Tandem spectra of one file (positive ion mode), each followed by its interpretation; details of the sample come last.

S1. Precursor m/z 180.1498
strong (>30%): 163.123 [C10H15N2+ loss of NH3]
medium (5-30%): 95.978 121.078 133.069 141.961 153.138 [C9H17N2+ loss of HCN] 164.128
weak (<5%): 110.098 120.079 121.060 135.085 154.145 162.058 168.007
C10H18N3+; most likely C10H17N3 as [M+H]+. No structure assigned. Retention time: 0.7 min.
Structure candidates for C10H17N3 [M+H]+, most likely first: 4-(2,5-dimethylpyrimidin-4-yl)butan-2-amine, Cc1ncc(C)c(CCC(C)N)n1, p=10%; 2-propan-2-yl-4,5,6,7-tetrahydroindazol-7-amine, CC(C)n1cc2c(n1)C(N)CCC2, p=8%; 4-[(2-iminocyclohexylidene)amino]but-3-en-2-amine, CC(N)C=CN=C1CCCCC1=N, p=3%; not listed, p=79%

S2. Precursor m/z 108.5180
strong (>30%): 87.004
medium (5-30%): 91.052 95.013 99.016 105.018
No confident formula. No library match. Retention time: 12.6 min.

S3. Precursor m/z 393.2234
strong (>30%): 230.142 [C14H18N2O+•] 309.181 [C16H25N2O4+ loss of CH8O4] 357.202 [C17H29N2O6+ loss of 2 H2O] 375.214 [C17H31N2O7+ loss of H2O]
medium (5-30%): 84.043 [C4H6NO+] 84.079 86.060 [C4H8NO+] 86.098 116.030 116.073 120.084 127.084 128.110 129.102 [C6H13N2O+] 144.072 147.115 [C11H15+] 164.105 [C10H14NO+] 165.103 168.105 188.104 189.090 [C12H13O2+] 196.100 [C13H12N2+•] 212.127 [C11H18NO3+] 214.111 [C13H14N2O+•] 273.183 294.147 [C16H22O5+•] 313.196 [C12H29N2O7+ loss of C5H4O] 331.210 339.197 355.190 363.713 373.179 376.215 377.225 378.184 391.228
Best ion formula, uncertain: C17H33N2O8+. Retention time: 0.7 min.

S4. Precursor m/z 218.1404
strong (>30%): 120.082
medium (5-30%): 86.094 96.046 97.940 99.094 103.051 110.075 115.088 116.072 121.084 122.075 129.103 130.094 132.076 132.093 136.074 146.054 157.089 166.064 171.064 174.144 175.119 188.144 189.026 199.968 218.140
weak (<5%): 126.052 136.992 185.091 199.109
No confident formula. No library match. Retention time: 0.8 min.

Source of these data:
Study organism: Homo sapiens
MS platform: maXis
Sample: strain: Acidaminococcus sp. D21; method: C18 reverse phase, positive ESI, maXis Impact HD; extract: SPE, 100% methanol elution; material: culture supernatant; medium: reinforced clostridial medium; setting: anaerobic
Project: HMP cultures full set
MassIVE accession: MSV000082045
